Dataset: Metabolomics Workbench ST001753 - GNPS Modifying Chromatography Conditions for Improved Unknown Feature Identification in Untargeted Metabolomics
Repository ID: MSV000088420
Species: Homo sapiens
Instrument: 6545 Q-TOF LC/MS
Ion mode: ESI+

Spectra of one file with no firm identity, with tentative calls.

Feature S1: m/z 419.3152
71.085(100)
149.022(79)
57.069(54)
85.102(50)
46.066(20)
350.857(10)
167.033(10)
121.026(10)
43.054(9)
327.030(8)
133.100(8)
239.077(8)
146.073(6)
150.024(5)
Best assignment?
Low-mass fragments fit 133.100 C10H13+, 85.102 C6H13+, 71.085 C5H11+, 57.069 C4H9+, 46.066 C2H8N+, 43.054 C3H7+.

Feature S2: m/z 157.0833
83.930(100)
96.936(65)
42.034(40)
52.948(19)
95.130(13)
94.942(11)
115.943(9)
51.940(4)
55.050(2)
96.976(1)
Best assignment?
Likely inorganic or metal-containing ion. (p = 0.80)

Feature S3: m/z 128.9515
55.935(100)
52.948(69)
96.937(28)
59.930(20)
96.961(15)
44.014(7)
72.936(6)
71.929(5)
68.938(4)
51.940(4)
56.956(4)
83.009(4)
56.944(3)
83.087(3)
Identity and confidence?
Likely inorganic or metal-containing ion. (p = 0.80)

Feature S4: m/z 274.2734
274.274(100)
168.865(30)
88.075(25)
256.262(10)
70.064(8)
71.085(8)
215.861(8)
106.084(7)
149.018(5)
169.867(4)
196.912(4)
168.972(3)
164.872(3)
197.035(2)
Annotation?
Ion formula C16H36NO2+; adduct and structure open.

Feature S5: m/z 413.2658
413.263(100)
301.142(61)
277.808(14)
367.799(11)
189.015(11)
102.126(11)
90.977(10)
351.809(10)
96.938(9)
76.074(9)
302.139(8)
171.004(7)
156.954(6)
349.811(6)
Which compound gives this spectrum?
[M+Na]+ of C24H38O4; a weak lead is Dioctyl Phthalate, CCCCCCCCOC(=O)c1ccccc1C(=O)OCCCCCCCC or something close to it.

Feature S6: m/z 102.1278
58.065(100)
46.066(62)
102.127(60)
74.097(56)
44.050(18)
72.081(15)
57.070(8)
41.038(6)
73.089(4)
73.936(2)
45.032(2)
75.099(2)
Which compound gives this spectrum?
Likely Triethylamine, CCN(CC)CC (C6H15N, [M+H]+). Likely class: Organonitrogen compounds. (p = 0.80).
Assigned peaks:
  41.038: C3H5+ (loss of C3H11N)
  44.050: C2H6N+ (loss of C4H10)
  46.066: C2H8N+ (loss of C4H8)
  57.070: C4H9+ (loss of C2H7N)
  58.065: C3H8N+ (loss of C3H8)
  72.081: C4H10N+ (loss of C2H6)
  74.097: C4H12N+ (loss of C2H4)
  102.127: precursor
Chance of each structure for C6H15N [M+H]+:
  Triethylamine, CCN(CC)CC (80%)
  other (20%)

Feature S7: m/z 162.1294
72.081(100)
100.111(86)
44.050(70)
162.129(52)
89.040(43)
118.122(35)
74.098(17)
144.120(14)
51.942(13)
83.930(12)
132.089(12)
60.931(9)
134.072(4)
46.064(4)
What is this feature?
Mass differences fit H2O to 144.120. Low-mass fragments fit 100.111 C6H14N+, 72.081 C4H10N+, 44.050 C2H6N+.

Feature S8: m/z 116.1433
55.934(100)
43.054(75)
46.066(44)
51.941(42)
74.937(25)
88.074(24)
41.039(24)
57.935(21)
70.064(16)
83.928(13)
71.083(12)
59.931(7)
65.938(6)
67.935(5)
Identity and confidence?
Ion formula C7H18N+; adduct and structure open. Some main peaks are unassigned, so the spectrum may be mixed.

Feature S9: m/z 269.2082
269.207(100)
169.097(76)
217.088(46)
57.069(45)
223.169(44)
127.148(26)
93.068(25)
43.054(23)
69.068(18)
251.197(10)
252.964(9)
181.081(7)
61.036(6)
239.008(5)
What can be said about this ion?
Ion formula probably C14H30NaO3+.

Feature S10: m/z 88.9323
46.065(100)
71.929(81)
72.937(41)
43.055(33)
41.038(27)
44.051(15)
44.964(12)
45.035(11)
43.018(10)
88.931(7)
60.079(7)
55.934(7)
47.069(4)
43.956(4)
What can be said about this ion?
Likely iron adduct ion: FeHO2+. (p = 0.97)

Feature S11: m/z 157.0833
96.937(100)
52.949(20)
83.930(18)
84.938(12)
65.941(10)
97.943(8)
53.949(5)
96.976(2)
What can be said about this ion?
Likely inorganic or metal-containing ion. (p = 0.80)

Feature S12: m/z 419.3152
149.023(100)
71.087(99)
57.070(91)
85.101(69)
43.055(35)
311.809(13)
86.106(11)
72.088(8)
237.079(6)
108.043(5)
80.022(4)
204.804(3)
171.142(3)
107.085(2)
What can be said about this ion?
Ion formula probably C26H43O4+. This spectrum alone may not be enough to confirm it. (p = 0.73).
Assigned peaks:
  43.055: C3H7+
  57.070: C4H9+
  85.101: C6H13+
  149.023: C8H5O3+

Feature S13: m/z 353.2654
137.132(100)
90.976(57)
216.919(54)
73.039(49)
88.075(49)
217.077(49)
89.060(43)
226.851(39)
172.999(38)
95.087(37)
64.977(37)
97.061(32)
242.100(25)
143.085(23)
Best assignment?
Low-mass fragments fit 143.085 C11H11+, 137.132 C10H17+, 89.060 C4H9O2+, 88.075 C4H10NO+, 73.039 C2H5N2O+. Possible markers: 89.060 (polyethylene glycol unit).

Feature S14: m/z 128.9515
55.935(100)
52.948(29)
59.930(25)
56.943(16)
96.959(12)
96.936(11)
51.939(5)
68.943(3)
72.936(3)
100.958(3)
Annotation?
Likely inorganic or metal-containing ion. (p = 0.80)

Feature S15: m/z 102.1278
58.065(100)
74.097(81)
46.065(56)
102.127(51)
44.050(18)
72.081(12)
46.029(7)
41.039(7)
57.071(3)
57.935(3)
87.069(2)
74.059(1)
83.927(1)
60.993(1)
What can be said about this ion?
Likely Triethylamine, CCN(CC)CC (C6H15N, [M+H]+). Likely class: Organonitrogen compounds. (p = 0.80).
Assigned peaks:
  41.039: C3H5+ (loss of C3H11N)
  44.050: C2H6N+ (loss of C4H10)
  46.065: C2H8N+ (loss of C4H8)
  58.065: C3H8N+ (loss of C3H8)
  72.081: C4H10N+ (loss of C2H6)
  74.097: C4H12N+ (loss of C2H4)
  102.127: precursor
Chance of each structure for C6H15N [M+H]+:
  Triethylamine, CCN(CC)CC (80%)
  other (20%)

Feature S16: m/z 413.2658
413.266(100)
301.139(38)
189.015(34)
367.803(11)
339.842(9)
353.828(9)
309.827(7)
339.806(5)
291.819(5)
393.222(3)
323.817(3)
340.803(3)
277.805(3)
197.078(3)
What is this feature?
[M+Na]+ of C24H38O4; a weak lead is Dioctyl Phthalate, CCCCCCCCOC(=O)c1ccccc1C(=O)OCCCCCCCC or something close to it. Likely class: Benzene and substituted derivatives. (p = 0.58).
Assigned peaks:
  189.015: C8H6NaO4+
  197.078: C8H14NaO4+
  301.139: C16H22NaO4+
  413.266: precursor
Chance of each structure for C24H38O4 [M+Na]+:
  Dioctyl Phthalate, CCCCCCCCOC(=O)c1ccccc1C(=O)OCCCCCCCC (58%)
  Diisooctyl phthalate, CC(C)CCCCCOC(=O)c1ccccc1C(=O)OCCCCCC(C)C (6%)
  other (36%)

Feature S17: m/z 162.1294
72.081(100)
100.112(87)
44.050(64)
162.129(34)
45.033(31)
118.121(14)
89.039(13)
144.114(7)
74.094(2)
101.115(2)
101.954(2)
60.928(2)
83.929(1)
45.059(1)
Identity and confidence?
Low-mass fragments fit 100.112 C6H14N+, 89.039 C7H5+, 72.081 C4H10N+, 44.050 C2H6N+.

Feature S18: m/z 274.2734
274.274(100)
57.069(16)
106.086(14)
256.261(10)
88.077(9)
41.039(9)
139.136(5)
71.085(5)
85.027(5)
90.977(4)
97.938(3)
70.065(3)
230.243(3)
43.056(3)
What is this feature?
[M+H]+ of C16H35NO2; a weak lead is Lauryldiethanolamine, CCCCCCCCCCCCN(CCO)CCO or something close to it. Likely class: Organonitrogen compounds. (p = 0.58).
Assigned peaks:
  41.039: C3H5+
  57.069: C4H9+
  70.065: C4H8N+
  71.085: C5H11+
  88.077: C4H10NO+
  106.086: C4H12NO2+
  256.261: C16H34NO+ (loss of H2O)
  274.274: precursor
Chance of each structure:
  Lauryldiethanolamine, CCCCCCCCCCCCN(CCO)CCO as [M+H]+ (58%)
  Palmitic acid, CCCCCCCCCCCCCCCC(=O)O as [M+NH4]+ (4%)
  other (38%)

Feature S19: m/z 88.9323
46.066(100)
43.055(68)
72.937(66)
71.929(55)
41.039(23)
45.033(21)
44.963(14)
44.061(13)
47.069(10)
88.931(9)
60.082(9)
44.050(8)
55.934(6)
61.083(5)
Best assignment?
Likely iron adduct ion: FeHO2+. (p = 0.97)

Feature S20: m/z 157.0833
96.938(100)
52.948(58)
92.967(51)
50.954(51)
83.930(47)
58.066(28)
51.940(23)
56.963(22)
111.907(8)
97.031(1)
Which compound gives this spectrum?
Likely inorganic or metal-containing ion. (p = 0.80)

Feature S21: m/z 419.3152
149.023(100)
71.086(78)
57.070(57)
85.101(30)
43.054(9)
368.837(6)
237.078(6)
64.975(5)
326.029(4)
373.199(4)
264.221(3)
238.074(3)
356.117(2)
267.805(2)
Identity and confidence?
Tentative formulas, best first: C26H43O4+ (59% of fragment height). Under C26H43O4+: peaks explained: 149.023 C8H5O3+, 85.101 C6H13+, 71.086 C5H11+, 57.070 C4H9+, 43.054 C3H7+. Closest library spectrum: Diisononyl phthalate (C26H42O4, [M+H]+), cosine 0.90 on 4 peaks; too weak to name it.

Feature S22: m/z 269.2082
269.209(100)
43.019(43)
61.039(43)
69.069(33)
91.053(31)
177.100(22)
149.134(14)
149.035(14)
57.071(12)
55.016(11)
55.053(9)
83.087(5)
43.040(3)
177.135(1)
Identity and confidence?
Low-mass fragments fit 69.069 C5H9+, 55.053 C4H7+.

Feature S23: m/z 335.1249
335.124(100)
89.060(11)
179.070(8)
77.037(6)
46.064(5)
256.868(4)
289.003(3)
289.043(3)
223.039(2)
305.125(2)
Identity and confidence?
Low-mass fragments fit 89.060 C4H9O2+, 46.064 C2H8N+. Possible markers: 89.060 (polyethylene glycol unit).

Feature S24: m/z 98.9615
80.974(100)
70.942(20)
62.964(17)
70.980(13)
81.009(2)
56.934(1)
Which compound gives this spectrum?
Likely inorganic or metal-containing ion. (p = 0.80)

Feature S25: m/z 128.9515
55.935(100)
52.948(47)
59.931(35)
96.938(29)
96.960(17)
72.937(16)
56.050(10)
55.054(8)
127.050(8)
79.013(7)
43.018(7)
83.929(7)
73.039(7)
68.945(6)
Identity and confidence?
Likely inorganic or metal-containing ion. (p = 0.80)

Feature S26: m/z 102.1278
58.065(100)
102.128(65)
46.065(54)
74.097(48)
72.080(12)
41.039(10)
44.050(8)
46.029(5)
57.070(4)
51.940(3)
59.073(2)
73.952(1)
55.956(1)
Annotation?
Likely Triethylamine, CCN(CC)CC (C6H15N, [M+H]+). Likely class: Organonitrogen compounds. (p = 0.80).
Assigned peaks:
  41.039: C3H5+ (loss of C3H11N)
  44.050: C2H6N+ (loss of C4H10)
  46.065: C2H8N+ (loss of C4H8)
  58.065: C3H8N+ (loss of C3H8)
  72.080: C4H10N+ (loss of C2H6)
  74.097: C4H12N+ (loss of C2H4)
  102.128: precursor
Chance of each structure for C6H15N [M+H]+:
  Triethylamine, CCN(CC)CC (80%)
  other (20%)

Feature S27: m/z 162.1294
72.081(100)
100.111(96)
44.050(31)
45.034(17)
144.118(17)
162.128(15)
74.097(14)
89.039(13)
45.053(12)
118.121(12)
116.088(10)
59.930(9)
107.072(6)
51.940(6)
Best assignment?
Mass differences fit H2O to 144.118. Low-mass fragments fit 100.111 C6H14N+, 72.081 C4H10N+, 44.050 C2H6N+.

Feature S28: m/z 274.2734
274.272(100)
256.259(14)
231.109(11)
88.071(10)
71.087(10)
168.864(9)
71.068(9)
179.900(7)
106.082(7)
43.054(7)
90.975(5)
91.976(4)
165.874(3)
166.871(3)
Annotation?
Ion formula C16H36NO2+; adduct and structure open.

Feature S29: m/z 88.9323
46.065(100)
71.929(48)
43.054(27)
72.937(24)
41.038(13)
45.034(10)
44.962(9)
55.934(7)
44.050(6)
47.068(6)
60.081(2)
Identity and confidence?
Likely iron adduct ion: FeHO2+. (p = 0.97)
